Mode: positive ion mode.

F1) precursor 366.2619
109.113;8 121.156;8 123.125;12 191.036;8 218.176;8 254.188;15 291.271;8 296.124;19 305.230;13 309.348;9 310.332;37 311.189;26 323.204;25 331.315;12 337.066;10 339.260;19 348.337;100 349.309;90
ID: Best ion formula, uncertain: C21H36NO4+. Retention time: 4003 s.

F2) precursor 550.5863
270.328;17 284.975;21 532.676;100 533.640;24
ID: Reads as inorganic or metal-containing ion. (p = 0.65). Retention time: 4026 s.

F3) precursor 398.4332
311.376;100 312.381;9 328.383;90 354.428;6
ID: Best ion formula, uncertain: C26H56NO+. A better scan would help confirm this. Retention time: 4031 s.

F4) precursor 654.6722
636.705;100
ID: Reads as inorganic or metal-containing ion. (p = 0.65). Retention time: 4033 s.

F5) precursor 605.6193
93.069;14 [C7H9+] 95.085;63 [C7H11+] 97.100;41 [C7H13+] 107.085;24 [C8H11+] 109.101;100 [C8H13+] 111.116;24 [C8H15+] 121.101;37 [C9H13+] 123.116;48 [C9H15+] 125.095;17 [C8H13O+] 135.116;24 [C10H15+] 137.132;21 [C10H17+] 149.132;33 [C11H17+] 265.251;50 [C18H33O+] 266.255;17 321.314;26 [C22H41O+] 322.317;12 352.356;56 353.359;17
ID: C41H81O2+; most likely C41H80O2 as [M+H]+. No structure assigned. A better scan would help confirm this. (p = 0.72). Retention time: 4035 s.

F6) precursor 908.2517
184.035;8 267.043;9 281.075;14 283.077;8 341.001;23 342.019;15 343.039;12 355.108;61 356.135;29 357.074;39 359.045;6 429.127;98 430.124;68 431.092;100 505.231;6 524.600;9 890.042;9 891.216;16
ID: Reads as siloxane background ion. A better scan would help confirm this. (p = 0.93). Retention time: 4038 s.

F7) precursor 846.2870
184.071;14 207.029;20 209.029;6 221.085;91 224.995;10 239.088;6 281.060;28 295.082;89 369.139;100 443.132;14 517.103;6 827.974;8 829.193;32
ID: Reads as siloxane background ion. A better scan would help confirm this. (p = 0.93). Retention time: 4046 s.

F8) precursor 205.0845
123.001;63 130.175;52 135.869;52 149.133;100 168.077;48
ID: Best ion formula, uncertain: C12H13O3+. A better scan would help confirm this. Retention time: 4046 s.

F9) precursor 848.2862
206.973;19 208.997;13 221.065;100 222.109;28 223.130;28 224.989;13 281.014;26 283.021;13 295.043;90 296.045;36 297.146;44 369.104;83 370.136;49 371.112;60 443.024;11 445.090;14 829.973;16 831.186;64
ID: Reads as siloxane background ion. A better scan would help confirm this. (p = 0.93). Retention time: 4048 s.

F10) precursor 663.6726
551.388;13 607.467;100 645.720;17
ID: Best ion formula, uncertain: C43H87N2O2+. This ion alone may not settle the call. Some main peaks are unassigned, so the spectrum may be mixed. Retention time: 4050 s.

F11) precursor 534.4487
95.085;91 [C7H11+] 97.100;77 [C7H13+] 109.101;100 [C8H13+] 110.104;36 111.116;45 [C8H15+] 123.116;100 [C9H15+] 137.132;42 [C10H17+] 284.293;44 [C18H38NO+] 296.330;93 [C20H42N+] 308.327;79 504.550;52 516.549;74
ID: Best ion formula, uncertain: C33H60NO4+. (p = 0.64). Retention time: 4056 s.

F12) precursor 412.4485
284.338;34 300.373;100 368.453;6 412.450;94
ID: Ion formula C27H58NO+; adduct and structure open. A better scan would help confirm this. Retention time: 4060 s.

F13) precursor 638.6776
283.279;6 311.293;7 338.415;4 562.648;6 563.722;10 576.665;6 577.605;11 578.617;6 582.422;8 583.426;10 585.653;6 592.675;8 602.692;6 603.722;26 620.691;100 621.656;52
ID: Best ion formula, uncertain: C42H88NO2+. Retention time: 4062 s.

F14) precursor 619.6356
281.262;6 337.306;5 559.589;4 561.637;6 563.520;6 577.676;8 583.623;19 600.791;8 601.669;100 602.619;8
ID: Ion formula C42H83O2+; adduct and structure open. A better scan would help confirm this. Retention time: 4063 s.

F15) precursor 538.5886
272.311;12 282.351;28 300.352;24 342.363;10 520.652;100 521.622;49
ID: Reads as inorganic or metal-containing ion. (p = 0.80). Retention time: 4065 s.

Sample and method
Species: Homo sapiens
Mass spectrometer: LTQ Orbitrap Velos
Treatment: icMERS-CoV infection
Extract: MPLEx chloroform phase (lipids)
Material: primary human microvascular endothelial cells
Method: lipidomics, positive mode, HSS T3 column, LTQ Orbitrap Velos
Time: 36 h
Data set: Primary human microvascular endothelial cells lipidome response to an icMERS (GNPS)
Keywords: omics, lipidomics, MERS-CoV
Repository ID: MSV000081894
